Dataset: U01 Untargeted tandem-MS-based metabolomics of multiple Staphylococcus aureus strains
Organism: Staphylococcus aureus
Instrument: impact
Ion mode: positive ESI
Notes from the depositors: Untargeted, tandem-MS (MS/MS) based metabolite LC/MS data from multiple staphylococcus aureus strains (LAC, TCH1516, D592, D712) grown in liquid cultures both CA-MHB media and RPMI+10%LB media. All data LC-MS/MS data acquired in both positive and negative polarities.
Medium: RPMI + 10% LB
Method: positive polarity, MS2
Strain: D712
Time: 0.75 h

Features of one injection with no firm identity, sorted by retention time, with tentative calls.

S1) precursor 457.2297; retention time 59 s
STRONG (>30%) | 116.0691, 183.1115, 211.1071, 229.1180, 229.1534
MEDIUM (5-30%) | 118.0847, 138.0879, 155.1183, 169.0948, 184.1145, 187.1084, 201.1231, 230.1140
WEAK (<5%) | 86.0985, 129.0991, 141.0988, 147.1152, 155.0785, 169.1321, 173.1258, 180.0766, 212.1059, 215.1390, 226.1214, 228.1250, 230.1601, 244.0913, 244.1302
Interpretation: Tentative composition C20H33N4O8+. Another ion of the same compound would help confirm this. Estimated probability 0.83.
Peak formulas, by exact mass: 116.0691 C5H10NO2+ | 118.0847 C5H12NO2+ | 138.0879 C3H12N3O3+ | 155.1183 C8H15N2O+ | 183.1115 C9H15N2O2+ | 187.1084 C8H15N2O3+ | 201.1231 C9H17N2O3+ | 211.1071 C10H15N2O3+ | 215.1390 C10H19N2O3+ | 229.1180 C10H17N2O4+ | 229.1534 C11H21N2O3+

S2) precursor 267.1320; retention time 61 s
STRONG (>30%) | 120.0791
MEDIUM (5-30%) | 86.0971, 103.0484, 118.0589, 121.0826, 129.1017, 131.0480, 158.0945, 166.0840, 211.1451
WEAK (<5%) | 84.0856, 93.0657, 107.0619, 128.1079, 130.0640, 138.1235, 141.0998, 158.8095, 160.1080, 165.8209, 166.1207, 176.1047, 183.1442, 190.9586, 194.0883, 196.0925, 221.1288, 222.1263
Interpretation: Likely formula C13H18N2O4 ([M+H]+, ion C13H19N2O4+). This scan alone may not settle the call. Estimated probability 0.79.
Peak formulas, by exact mass: 86.0971 C5H12N+ | 103.0484 C3H7N2O2+ | 120.0791 C8H10N+ | 129.1017 C6H13N2O+ | 130.0640 C9H8N+ | 131.0480 C9H7O+ | 158.0945 C11H12N+ | 166.0840 C9H12NO2+ | 221.1288 C12H17N2O2+ (CH2O2 lost)

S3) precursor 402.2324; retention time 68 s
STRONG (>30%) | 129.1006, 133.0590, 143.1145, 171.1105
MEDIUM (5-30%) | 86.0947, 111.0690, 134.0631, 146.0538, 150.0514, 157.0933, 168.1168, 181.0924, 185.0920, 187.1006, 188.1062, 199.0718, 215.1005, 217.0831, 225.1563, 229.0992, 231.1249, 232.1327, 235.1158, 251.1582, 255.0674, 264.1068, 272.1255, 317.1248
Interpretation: Likely formula C17H31N5O6 ([M+H]+, ion C17H32N5O6+). This scan alone may not settle the call. Estimated probability 0.93.
Peak formulas, by exact mass: 86.0947 C5H12N+ | 129.1006 C6H13N2O+ | 181.0924 C4H13N4O4+ | 185.0920 C8H13N2O3+ | 188.1062 C12H14NO+ | 199.0718 C8H11N2O4+ | 215.1005 C9H15N2O4+ | 225.1563 C7H21N4O4+ | 232.1327 C14H18NO2+ | 235.1158 C10H19O6+ | 251.1582 C10H23N2O5+

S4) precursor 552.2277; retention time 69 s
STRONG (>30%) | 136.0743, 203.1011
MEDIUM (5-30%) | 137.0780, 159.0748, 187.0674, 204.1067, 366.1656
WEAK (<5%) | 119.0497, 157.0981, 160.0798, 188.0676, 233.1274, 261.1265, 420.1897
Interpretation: [M+H]+ of C24H33N5O10; a weak lead is CC(NC(=O)C(N)CC(=O)O)C(=O)NC(Cc1ccc(O)cc1)C(=O)N1CCCC1C(=O)NC(CO)C(=O)O or something close to it. Estimated probability 0.55.
Peak formulas, by exact mass: 136.0743 C8H10NO+ | 159.0748 C6H11N2O3+ | 203.1011 C8H15N2O4+
Structure candidates for C24H33N5O10 [M+H]+, most likely first: CC(NC(=O)C(N)CC(=O)O)C(=O)NC(Cc1ccc(O)cc1)C(=O)N1CCCC1C(=O)NC(CO)C(=O)O: 55% | other: 45%

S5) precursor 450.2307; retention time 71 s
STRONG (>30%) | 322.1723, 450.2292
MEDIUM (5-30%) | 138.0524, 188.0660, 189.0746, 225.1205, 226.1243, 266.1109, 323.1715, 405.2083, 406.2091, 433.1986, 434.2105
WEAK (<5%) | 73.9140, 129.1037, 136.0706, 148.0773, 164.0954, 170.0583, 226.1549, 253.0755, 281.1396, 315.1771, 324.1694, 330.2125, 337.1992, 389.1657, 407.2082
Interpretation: Likely formula C19H33N5O6 ([M+Na]+, ion C19H33N5NaO6+). This scan alone may not settle the call. Estimated probability 0.91.
Peak formulas, by exact mass: 136.0706 C3H10N3O3+ | 138.0524 C5H9NNaO2+ | 170.0583 C11H8NO+ | 389.1657 C18H26N2NaO6+ (CH7N3 lost) | 405.2083 C18H30N4NaO5+ (CH3NO lost) | 450.2292 C19H33N5NaO6+ (precursor)
Structure candidates for C19H33N5O6 [M+Na]+, most likely first: CC(C)CC(NC(=O)C(C)N)C(=O)N1CCCC1C(=O)NC(CCC(N)=O)C(=O)O (in silico): 12% | CCC(C)C(NC(=O)C(C)N)C(=O)N1CCCC1C(=O)NC(CCC(N)=O)C(=O)O (in silico): 4% | other: 84%

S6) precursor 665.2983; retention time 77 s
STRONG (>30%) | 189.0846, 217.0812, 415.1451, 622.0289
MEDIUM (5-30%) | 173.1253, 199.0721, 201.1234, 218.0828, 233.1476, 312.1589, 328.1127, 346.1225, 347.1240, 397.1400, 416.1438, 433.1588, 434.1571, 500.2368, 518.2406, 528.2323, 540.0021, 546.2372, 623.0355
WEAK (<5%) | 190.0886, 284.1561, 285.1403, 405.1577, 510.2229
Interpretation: Likely formula C26H44N6O14 ([M+H]+, ion C26H45N6O14+). Class: Polypeptides. Estimated probability 0.93.
Peak formulas, by exact mass: 199.0721 C9H7N6+ | 201.1234 C9H17N2O3+ | 233.1476 C10H21N2O4+ | 284.1561 C8H22N5O6+ | 285.1403 C8H21N4O7+ | 312.1589 C19H22NO3+ | 434.1571 C13H28N3O13+ | 546.2372 C22H36N5O11+

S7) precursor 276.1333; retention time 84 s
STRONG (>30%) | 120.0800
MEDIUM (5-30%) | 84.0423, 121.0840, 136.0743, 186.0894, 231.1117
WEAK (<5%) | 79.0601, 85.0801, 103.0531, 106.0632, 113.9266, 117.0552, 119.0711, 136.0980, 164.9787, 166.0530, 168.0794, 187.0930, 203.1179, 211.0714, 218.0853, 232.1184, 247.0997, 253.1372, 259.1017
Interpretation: [M+H]+ of C14H17N3O3; a weak lead is Cyclo(S-Phe-S-Gln), NC(=O)CCC1NC(=O)C(Cc2ccccc2)NC1=O or something close to it. Estimated probability 0.64.
Peak formulas, by exact mass: 120.0800 C8H10N+ | 136.0743 C8H10NO+ | 186.0894 C12H12NO+ (C2H6N2O2 lost) | 231.1117 C13H15N2O2+ (CH3NO lost)
Structure candidates for C14H17N3O3 [M+H]+, most likely first: Cyclo(S-Phe-S-Gln), NC(=O)CCC1NC(=O)C(Cc2ccccc2)NC1=O: 64% | other: 36%

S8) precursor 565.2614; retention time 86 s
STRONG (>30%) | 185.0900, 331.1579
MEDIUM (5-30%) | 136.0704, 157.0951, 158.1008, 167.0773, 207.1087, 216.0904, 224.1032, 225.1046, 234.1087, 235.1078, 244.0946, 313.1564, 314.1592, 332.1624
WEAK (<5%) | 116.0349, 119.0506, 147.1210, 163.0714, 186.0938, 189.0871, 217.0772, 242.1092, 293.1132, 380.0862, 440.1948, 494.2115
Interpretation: Likely formula C25H36N6O9 ([M+H]+, ion C25H37N6O9+). Estimated probability 0.82.
Peak formulas, by exact mass: 116.0349 C4H6NO3+ | 136.0704 C3H10N3O3+ | 207.1087 C6H15N4O4+ | 235.1078 C12H15N2O3+ | 242.1092 C5H16N5O6+ | 244.0946 C14H14NO3+
Structure candidates for C25H36N6O9 [M+H]+, most likely first: CC(N)C(=O)NC(Cc1ccc(O)cc1)C(=O)N1CCCC1C(=O)NC(CO)C(=O)NCC(=O)NC(C)C(=O)O (in silico): 11% | other: 89%

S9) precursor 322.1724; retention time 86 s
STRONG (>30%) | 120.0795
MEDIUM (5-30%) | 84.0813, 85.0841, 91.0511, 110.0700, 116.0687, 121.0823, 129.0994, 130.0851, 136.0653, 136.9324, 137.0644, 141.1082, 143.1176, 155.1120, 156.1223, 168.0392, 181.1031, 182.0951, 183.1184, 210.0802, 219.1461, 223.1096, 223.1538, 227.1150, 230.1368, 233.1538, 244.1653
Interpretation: Tentative composition C14H25N3NaO4+. This spectrum alone may not be enough to confirm it. Estimated probability 0.58.
Peak formulas, by exact mass: 84.0813 C5H10N+ | 110.0700 C5H8N3+ | 116.0687 C5H10NO2+ | 120.0795 C8H10N+ | 130.0851 C6H12NO2+ | 143.1176 C7H15N2O+ | 168.0392 C6H6N3O3+ | 182.0951 C13H12N+

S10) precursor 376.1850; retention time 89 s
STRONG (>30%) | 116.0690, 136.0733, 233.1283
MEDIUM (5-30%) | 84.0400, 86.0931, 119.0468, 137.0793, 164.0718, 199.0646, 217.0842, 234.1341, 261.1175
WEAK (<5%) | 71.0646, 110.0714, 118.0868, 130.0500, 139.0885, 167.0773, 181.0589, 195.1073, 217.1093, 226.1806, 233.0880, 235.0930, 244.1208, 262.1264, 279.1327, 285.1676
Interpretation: [M+H]+ of C19H25N3O5; a weak lead is Pro-Tyr-Pro, O=C(NC(Cc1ccc(O)cc1)C(=O)N1CCCC1C(=O)O)C1CCCN1 or something close to it. Estimated probability 0.59.
Peak formulas, by exact mass: 110.0714 C5H8N3+ | 116.0690 C5H10NO2+ | 118.0868 C5H12NO2+ | 181.0589 C8H9N2O3+ | 217.0842 C13H13O3+ | 233.1283 C13H17N2O2+ | 279.1327 C14H19N2O4+ (C5H7NO lost)
Structure candidates for C19H25N3O5 [M+H]+, most likely first: Pro-Tyr-Pro, O=C(NC(Cc1ccc(O)cc1)C(=O)N1CCCC1C(=O)O)C1CCCN1: 59% | Tyr-Pro-Pro, NC(Cc1ccc(O)cc1)C(=O)N1CCCC1C(=O)N1CCCC1C(=O)O: 8% | other: 33%

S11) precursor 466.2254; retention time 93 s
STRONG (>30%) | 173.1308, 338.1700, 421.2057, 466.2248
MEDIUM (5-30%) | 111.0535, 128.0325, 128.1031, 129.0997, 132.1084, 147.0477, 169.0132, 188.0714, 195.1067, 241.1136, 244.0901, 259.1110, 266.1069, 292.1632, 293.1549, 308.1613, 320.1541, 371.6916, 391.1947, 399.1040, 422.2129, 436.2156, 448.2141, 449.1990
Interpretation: Likely formula C19H33N5O7 ([M+Na]+, ion C19H33N5NaO7+). This scan alone may not settle the call. Estimated probability 0.92.
Peak formulas, by exact mass: 169.0132 C7H5O5+ | 173.1308 C13H17+ | 195.1067 C5H15N4O4+ | 293.1549 C12H22N4NaO3+ | 338.1700 C16H24N3O5+ | 421.2057 C18H30N4NaO6+ (CH3NO lost) | 436.2156 C18H31N5NaO6+ (CH2O lost) | 448.2141 C19H31N5NaO6+ (H2O lost) | 449.1990 C19H30N4NaO7+ (NH3 lost) | 466.2248 C19H33N5NaO7+ (precursor)

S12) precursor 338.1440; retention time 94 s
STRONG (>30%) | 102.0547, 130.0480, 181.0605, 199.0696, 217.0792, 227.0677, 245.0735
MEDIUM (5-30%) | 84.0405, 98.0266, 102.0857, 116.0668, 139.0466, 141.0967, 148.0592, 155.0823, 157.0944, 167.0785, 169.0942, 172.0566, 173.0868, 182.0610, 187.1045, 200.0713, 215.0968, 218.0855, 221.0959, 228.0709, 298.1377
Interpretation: By mass alone: 102.0547 C4H8NO2+.

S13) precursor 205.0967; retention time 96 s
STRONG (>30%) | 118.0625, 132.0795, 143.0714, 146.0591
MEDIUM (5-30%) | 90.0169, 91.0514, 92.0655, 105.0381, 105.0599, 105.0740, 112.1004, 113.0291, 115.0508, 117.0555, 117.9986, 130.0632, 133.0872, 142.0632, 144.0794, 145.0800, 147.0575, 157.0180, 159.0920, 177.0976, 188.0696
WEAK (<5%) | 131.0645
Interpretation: [M+H]+ of C11H12N2O2; best candidate, uncertain: Tryptophan, NC(Cc1c[nH]c2ccccc12)C(=O)O. Estimated probability 0.70.
Peak formulas, by exact mass: 115.0508 C4H7N2O2+ (C7H6 lost) | 130.0632 C9H8N+ (C2H5NO2 lost) | 132.0795 C9H10N+ (C2H3NO2 lost) | 142.0632 C10H8N+ (CH5NO2 lost) | 144.0794 C10H10N+ (CH3NO2 lost) | 146.0591 C9H8NO+ (C2H5NO lost) | 159.0920 C10H11N2+ (CH2O2 lost) | 188.0696 C11H10NO2+ (NH3 lost)
Structure candidates for C11H12N2O2 [M+H]+, most likely first: Tryptophan, NC(Cc1c[nH]c2ccccc12)C(=O)O: 70% | other: 30%

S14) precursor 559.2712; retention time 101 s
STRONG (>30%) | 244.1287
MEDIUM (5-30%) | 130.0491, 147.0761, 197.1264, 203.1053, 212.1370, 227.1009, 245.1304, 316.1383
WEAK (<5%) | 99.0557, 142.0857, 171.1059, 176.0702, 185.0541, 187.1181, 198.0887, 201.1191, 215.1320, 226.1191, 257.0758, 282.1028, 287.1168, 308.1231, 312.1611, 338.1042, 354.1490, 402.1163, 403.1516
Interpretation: Likely formula C23H38N6O10 ([M+H]+, ion C23H39N6O10+). This scan alone may not settle the call. Estimated probability 0.90.
Peak formulas, by exact mass: 130.0491 C5H8NO3+ | 147.0761 C5H11N2O3+ | 197.1264 C10H17N2O2+ | 203.1053 C13H15O2+ | 244.1287 C10H18N3O4+ | 316.1383 C14H22NO7+ | 338.1042 C12H20NO10+

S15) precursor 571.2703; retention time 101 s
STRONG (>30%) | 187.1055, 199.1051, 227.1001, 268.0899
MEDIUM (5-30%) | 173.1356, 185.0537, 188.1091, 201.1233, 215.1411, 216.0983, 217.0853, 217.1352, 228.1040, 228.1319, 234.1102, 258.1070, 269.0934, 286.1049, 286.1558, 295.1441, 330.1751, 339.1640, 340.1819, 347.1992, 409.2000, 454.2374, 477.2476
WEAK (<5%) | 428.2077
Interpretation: Tentative composition C24H39N6O10+. Estimated probability 0.59.
Peak formulas, by exact mass: 185.0537 C7H9N2O4+ | 201.1233 C9H17N2O3+ | 215.1411 C15H19O+ | 217.0853 C13H13O3+ | 234.1102 C13H16NO3+ | 258.1070 C10H16N3O5+ | 340.1819 C11H26N5O7+ | 347.1992 C13H27N6O5+ | 409.2000 C14H29N6O8+

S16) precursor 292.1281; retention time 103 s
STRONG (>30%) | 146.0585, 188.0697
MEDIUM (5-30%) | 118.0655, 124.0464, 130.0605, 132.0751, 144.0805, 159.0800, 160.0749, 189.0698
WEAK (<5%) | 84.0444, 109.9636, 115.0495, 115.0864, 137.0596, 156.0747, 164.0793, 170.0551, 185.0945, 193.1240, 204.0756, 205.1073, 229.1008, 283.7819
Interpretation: [M+H]+ of C14H17N3O4; a weak lead is NC(CO)C(=O)NC(Cc1c[nH]c2ccccc12)C(=O)O or something close to it. Estimated probability 0.64.
Peak formulas, by exact mass: 84.0444 C4H6NO+ | 115.0495 C4H7N2O2+ | 115.0864 C5H11N2O+ | 118.0655 C8H8N+ | 130.0605 C4H8N3O2+ | 132.0751 C4H10N3O2+ | 144.0805 C10H10N+ | 146.0585 C9H8NO+ | 156.0747 C6H10N3O2+ | 159.0800 C11H11O+ | 160.0749 C10H10NO+ | 170.0551 C6H8N3O3+ | 188.0697 C11H10NO2+ | 204.0756 C10H10N3O2+ (C4H8O2 lost)
Structure candidates for C14H17N3O4 [M+H]+, most likely first: NC(CO)C(=O)NC(Cc1c[nH]c2ccccc12)C(=O)O: 64% | other: 36%

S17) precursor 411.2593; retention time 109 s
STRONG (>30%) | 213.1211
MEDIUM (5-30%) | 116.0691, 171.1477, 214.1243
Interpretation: [M+H]+ of C20H34N4O5; probably CC(C)C(N)C(=O)NC(C(=O)N1CCCC1C(=O)N1CCCC1C(=O)O)C(C)C or a near isomer. Class: Polypeptides. Estimated probability 0.78.
Peak formulas, by exact mass: 116.0691 C5H10NO2+ | 171.1477 C9H19N2O+ | 213.1211 C10H17N2O3+
Structure candidates for C20H34N4O5 [M+H]+, most likely first: CC(C)C(N)C(=O)NC(C(=O)N1CCCC1C(=O)N1CCCC1C(=O)O)C(C)C: 78% | other: 22%

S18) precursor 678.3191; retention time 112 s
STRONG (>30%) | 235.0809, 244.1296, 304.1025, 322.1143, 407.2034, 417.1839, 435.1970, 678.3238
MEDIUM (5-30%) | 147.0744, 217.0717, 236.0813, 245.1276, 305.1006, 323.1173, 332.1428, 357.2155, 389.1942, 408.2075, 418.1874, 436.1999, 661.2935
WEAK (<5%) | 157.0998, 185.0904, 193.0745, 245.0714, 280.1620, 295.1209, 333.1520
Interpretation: Tentative composition C29H44N9O10+. Estimated probability 0.61.
Peak formulas, by exact mass: 157.0998 C12H13+ | 185.0904 C8H13N2O3+ | 193.0745 C13H9N2+ | 217.0717 C10H9N4O2+ | 245.1276 C14H17N2O2+ | 661.2935 C29H41N8O10+ (NH3 lost) | 678.3238 C29H44N9O10+ (precursor)

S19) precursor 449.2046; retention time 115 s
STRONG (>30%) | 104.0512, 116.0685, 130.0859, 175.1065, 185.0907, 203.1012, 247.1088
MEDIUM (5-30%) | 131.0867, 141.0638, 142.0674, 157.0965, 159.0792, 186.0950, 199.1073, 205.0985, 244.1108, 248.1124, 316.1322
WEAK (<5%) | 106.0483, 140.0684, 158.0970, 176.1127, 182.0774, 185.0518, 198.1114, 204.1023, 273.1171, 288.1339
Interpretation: [M+H]+ of C18H32N4O7S; a weak lead is CSCCC(NC(=O)C(NC(=O)C(N)C(C)O)C(C)O)C(=O)N1CCCC1C(=O)O or something close to it. Estimated probability 0.59.
Peak formulas, by exact mass: 104.0512 C4H10NS+ | 130.0859 C6H12NO2+ | 141.0638 C6H9N2O2+ | 157.0965 C7H13N2O2+ | 159.0792 C11H11O+ | 175.1065 C7H15N2O3+ | 185.0907 C8H13N2O3+ | 198.1114 C10H16NO3+ | 199.1073 C9H15N2O3+ | 203.1012 C8H15N2O4+ | 247.1088 C10H19N2O3S+ | 273.1171 C10H17N4O5+ | 316.1322 C13H22N3O4S+
Structure candidates for C18H32N4O7S [M+H]+, most likely first: CSCCC(NC(=O)C(NC(=O)C(N)C(C)O)C(C)O)C(=O)N1CCCC1C(=O)O: 59% | other: 41%
